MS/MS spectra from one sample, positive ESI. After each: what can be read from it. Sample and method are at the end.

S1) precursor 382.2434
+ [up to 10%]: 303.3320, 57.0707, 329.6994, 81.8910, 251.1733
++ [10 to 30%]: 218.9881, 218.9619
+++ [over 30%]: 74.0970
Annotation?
Fragments with one fitting formula: 74.0970 C4H12N+. Candidate ion formulas, none certain: C17H36NO8+ (score 0.18, explains 39%). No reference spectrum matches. RT 2.1 min.

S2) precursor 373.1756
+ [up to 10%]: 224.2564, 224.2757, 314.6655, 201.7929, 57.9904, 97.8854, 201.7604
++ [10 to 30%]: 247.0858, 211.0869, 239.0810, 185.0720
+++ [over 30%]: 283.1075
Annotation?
Likely formula C20H24N2O5 ([M+H]+, ion C20H25N2O5+). RT 2.7 min.
Assigned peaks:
283.1075 C16H15N2O3+ (C4H10O2 lost)
239.0810 C14H11N2O2+
211.0869 C13H11N2O+
185.0720 C11H9N2O+

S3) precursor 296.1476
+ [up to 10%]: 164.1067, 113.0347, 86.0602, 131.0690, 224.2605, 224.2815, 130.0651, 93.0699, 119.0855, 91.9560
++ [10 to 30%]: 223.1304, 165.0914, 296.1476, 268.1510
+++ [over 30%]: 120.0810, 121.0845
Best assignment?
Fragments with one fitting formula: 120.0810 C8H10N+, 86.0602 C4H8NO+. Formula: undetermined. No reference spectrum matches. RT 3.4 min.

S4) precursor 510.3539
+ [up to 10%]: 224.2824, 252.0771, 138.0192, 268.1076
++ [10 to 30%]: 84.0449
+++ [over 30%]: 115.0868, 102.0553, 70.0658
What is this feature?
Ion formula probably C27H48N3O6+. This ion alone may not settle the call. RT 4.4 min.
Assigned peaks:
115.0868 C5H11N2O+
102.0553 C4H8NO2+
84.0449 C4H6NO+
70.0658 C4H8N+

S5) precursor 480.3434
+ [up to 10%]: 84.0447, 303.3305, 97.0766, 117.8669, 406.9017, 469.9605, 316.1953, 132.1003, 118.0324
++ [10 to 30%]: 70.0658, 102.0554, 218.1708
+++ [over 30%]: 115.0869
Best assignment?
Ion formula probably C26H46N3O5+. This ion alone may not settle the call. RT 4.5 min.
Assigned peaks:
115.0869 C5H11N2O+
102.0554 C4H8NO2+
84.0447 C4H6NO+
70.0658 C4H8N+

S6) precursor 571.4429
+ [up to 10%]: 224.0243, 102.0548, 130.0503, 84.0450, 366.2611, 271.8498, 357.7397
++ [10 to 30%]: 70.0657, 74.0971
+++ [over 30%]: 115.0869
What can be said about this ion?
Fragments with one fitting formula: 130.0503 C5H8NO3+, 115.0869 C5H11N2O+, 102.0548 C4H8NO2+, 84.0450 C4H6NO+, 74.0971 C4H12N+, 70.0657 C4H8N+. Candidate ion formulas, none certain: C30H59N4O6+ (score 0.15, explains 80%). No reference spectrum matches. RT 4.7 min.

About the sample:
The study covers: Botrytis cinerea, Bacillus subtilis
MS platform: Q Exactive HF
Method: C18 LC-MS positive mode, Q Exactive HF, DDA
Project: Botrytis-Bacillus - Interaction
Keywords: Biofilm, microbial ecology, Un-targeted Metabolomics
